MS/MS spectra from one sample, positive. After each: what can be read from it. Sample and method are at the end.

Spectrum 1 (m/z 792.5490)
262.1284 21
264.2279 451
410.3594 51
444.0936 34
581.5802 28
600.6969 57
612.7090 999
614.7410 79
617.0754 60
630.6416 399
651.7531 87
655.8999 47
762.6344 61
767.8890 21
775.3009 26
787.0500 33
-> Composition C45H79NO8P+; not identified further. A better scan would help confirm this. Some main peaks are unassigned, so the spectrum may be mixed. It comes off at 70.9 min.

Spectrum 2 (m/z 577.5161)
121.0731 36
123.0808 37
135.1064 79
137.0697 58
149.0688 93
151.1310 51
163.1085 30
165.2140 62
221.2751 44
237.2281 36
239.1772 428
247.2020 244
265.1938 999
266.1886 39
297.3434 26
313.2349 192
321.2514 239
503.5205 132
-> Composition C37H69O4+; not identified further. A better scan would help confirm this. It comes off at 71.5 min.

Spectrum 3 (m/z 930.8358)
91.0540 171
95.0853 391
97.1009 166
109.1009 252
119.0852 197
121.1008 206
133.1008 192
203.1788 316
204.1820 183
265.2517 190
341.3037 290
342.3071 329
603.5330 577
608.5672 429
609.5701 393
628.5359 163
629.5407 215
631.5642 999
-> Tentative composition C59H110NO6+. What was isolated is the M+2 isotope of that ion. It comes off at 72.2 min.

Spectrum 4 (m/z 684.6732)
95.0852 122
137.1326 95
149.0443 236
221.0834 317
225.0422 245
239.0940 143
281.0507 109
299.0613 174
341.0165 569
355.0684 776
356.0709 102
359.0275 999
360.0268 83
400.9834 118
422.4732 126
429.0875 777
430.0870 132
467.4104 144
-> Fragments with one fitting formula: 137.1326 C10H17+, 95.0852 C7H11+. Formula: undetermined. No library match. It comes off at 70.8 min.

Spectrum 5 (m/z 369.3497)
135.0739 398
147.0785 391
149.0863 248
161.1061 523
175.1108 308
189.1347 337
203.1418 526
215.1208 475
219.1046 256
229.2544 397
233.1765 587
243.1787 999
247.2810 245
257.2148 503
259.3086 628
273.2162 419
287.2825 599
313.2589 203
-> Composition C27H45+; not identified further. A better scan would help confirm this. Some main peaks are unassigned, so the spectrum may be mixed. It comes off at 72.1 min.

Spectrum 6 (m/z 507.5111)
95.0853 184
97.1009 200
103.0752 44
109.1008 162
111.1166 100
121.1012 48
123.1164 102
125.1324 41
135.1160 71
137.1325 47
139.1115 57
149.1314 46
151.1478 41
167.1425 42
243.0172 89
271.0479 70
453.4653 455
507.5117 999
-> Tentative composition C34H67O2+. It comes off at 72.0 min.
Peak assignments: 507.5117 C34H67O2+ precursor; 453.4653 C30H61O2+ (loss of C4H6); 167.1425 C11H19O+; 151.1478 C11H19+; 149.1314 C11H17+; 139.1115 C9H15O+; 137.1325 C10H17+; 135.1160 C10H15+; 125.1324 C9H17+; 123.1164 C9H15+; 121.1012 C9H13+; 111.1166 C8H15+; 109.1008 C8H13+; 103.0752 C5H11O2+; 97.1009 C7H13+; 95.0853 C7H11+

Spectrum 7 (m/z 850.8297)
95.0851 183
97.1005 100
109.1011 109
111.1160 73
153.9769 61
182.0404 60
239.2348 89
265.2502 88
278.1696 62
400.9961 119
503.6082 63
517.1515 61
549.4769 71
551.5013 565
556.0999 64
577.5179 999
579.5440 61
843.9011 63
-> Fragments with one fitting formula: 111.1160 C8H15+, 109.1011 C8H13+, 97.1005 C7H13+, 95.0851 C7H11+. Formula: undetermined. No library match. It comes off at 71.9 min.

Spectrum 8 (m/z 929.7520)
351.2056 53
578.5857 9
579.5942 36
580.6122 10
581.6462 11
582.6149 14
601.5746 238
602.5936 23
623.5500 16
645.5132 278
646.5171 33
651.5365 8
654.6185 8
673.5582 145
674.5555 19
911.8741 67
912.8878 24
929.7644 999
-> Composition C59H102NaO6+; not identified further. A better scan would help confirm this. It comes off at 71.2 min.

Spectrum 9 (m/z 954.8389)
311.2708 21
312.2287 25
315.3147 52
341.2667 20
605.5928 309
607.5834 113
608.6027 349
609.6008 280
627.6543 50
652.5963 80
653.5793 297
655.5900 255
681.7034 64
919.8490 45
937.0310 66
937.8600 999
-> Composition C61H112NO6+; not identified further. A better scan would help confirm this. It comes off at 71.9 min.

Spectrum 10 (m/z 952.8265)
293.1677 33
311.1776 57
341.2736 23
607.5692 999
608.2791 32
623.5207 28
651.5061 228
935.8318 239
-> Tentative composition C61H110NO6+. It comes off at 71.8 min.
Peak assignments: 935.8318 C61H109NO5+•; 607.5692 C42H73NO+•; 311.1776 C24H23+

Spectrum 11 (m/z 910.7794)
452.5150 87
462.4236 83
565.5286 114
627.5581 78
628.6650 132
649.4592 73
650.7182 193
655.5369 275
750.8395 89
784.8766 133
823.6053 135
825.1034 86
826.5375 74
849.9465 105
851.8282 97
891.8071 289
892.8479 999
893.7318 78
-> Tentative composition C58H104NO6+. It comes off at 70.9 min.

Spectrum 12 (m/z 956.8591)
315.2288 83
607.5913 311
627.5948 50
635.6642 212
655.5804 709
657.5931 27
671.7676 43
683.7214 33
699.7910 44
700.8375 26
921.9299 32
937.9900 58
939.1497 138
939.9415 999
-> Tentative composition C61H114NO6+. It comes off at 72.7 min.

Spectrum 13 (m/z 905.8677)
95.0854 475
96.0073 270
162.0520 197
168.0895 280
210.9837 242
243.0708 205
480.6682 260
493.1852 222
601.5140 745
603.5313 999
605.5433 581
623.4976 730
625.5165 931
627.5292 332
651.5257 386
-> Fragments with one fitting formula: 96.0073 C4H2NO2+, 95.0854 C7H11+. Formula: undetermined. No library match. It comes off at 71.7 min.

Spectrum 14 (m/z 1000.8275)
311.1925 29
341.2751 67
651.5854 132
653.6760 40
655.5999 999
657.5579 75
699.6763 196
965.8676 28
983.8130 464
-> Tentative composition C65H110NO6+. It comes off at 70.9 min.
Peak assignments: 699.6763 C51H87+; 657.5579 C46H73O2+; 655.5999 C44H79O3+; 651.5854 C48H75+

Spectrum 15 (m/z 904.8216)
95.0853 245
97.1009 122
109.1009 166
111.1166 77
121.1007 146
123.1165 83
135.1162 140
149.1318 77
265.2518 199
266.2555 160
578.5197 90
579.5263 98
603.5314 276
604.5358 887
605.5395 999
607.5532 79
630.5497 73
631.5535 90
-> Tentative composition C57H108NO6+. What was isolated is the M+2 isotope of that ion. It comes off at 71.5 min.

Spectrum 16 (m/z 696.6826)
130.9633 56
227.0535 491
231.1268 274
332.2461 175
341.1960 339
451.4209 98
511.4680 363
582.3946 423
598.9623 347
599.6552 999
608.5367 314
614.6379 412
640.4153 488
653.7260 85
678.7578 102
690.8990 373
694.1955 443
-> Composition C44H90NO4+; not identified further. A better scan would help confirm this. It comes off at 71.2 min.

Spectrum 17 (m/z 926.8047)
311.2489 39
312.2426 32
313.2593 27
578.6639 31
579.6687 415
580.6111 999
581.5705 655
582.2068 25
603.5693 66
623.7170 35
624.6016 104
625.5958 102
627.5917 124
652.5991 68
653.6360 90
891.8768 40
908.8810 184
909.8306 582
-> Tentative composition C59H106NO6+. What was isolated is the M+2 isotope of that ion. It comes off at 71.0 min.

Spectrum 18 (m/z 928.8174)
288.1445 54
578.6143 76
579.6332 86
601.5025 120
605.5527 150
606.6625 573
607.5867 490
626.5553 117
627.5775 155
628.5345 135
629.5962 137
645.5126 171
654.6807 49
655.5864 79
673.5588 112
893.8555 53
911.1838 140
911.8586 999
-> Tentative composition C59H108NO6+. What was isolated is the M+2 isotope of that ion. It comes off at 71.4 min.

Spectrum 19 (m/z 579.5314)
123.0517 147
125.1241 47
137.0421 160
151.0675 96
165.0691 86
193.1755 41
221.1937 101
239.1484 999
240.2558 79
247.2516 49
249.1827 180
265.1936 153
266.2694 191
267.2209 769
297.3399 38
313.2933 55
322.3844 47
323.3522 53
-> Composition C37H71O4+; not identified further. A better scan would help confirm this. It comes off at 72.2 min.

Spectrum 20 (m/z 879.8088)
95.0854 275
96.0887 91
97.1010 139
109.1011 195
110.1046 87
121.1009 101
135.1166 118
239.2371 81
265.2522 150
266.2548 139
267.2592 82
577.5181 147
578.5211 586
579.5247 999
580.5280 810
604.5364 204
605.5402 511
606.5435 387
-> Tentative composition C54H107N2O6+. A better scan would help confirm this. It comes off at 71.5 min.
Peak assignments: 606.5435 C38H72NO4+; 580.5280 C36H70NO4+; 577.5181 C37H69O4+; 265.2522 C18H33O+; 239.2371 C16H31O+; 135.1166 C10H15+; 121.1009 C9H13+; 109.1011 C8H13+; 97.1010 C7H13+; 95.0854 C7H11+

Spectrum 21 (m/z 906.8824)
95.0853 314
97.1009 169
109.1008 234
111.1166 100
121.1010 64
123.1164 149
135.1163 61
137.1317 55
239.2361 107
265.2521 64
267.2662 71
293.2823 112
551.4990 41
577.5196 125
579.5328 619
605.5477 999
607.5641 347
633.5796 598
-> Tentative composition C58H116NO5+. A better scan would help confirm this. It comes off at 72.7 min.
Peak assignments: 607.5641 C39H75O4+; 579.5328 C37H71O4+; 293.2823 C20H37O+; 265.2521 C18H33O+; 239.2361 C16H31O+; 137.1317 C10H17+; 135.1163 C10H15+; 123.1164 C9H15+; 121.1010 C9H13+; 111.1166 C8H15+; 109.1008 C8H13+; 97.1009 C7H13+; 95.0853 C7H11+

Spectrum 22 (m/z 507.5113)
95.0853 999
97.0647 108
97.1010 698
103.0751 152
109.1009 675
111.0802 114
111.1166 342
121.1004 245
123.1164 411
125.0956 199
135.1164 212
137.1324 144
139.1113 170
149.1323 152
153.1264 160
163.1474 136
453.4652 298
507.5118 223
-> Tentative composition C34H67O2+. It comes off at 70.7 min.
Peak assignments: 507.5118 C34H67O2+ precursor; 453.4652 C30H61O2+ (loss of C4H6); 163.1474 C12H19+; 153.1264 C10H17O+; 149.1323 C11H17+; 139.1113 C9H15O+; 137.1324 C10H17+; 135.1164 C10H15+; 125.0956 C8H13O+; 123.1164 C9H15+; 121.1004 C9H13+; 111.1166 C8H15+; 111.0802 C7H11O+; 109.1009 C8H13+; 103.0751 C5H11O2+; 97.1010 C7H13+; 97.0647 C6H9O+; 95.0853 C7H11+

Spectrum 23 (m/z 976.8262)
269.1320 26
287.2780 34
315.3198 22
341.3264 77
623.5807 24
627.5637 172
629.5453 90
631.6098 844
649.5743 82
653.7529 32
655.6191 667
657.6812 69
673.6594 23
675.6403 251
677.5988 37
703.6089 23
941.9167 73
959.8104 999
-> Tentative composition C63H110NO6+. It comes off at 71.2 min.

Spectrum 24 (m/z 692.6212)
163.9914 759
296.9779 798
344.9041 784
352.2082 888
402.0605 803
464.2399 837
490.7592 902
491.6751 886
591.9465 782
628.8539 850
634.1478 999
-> Tentative composition C47H80NO2+. What was isolated is the M+2 isotope of that ion. It comes off at 72.5 min.

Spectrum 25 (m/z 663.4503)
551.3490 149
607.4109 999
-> Composition C42H64O4P+; not identified further. A better scan would help confirm this. It comes off at 72.0 min.

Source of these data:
Sample origin: Mus musculus
Acquired on: LTQ Orbitrap Velos
Study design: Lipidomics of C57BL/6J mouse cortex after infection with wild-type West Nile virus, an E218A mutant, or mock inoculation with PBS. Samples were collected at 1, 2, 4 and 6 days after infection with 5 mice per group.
Time: 4 days
Extract: MPLEx chloroform/methanol, lipid phase
Material: brain cortex
Method: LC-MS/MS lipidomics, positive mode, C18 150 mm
Strain: C57BL/6J
Treatment: wild-type West Nile virus
Dataset: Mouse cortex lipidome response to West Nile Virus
Keywords: omics, lipidomics, WNV
MassIVE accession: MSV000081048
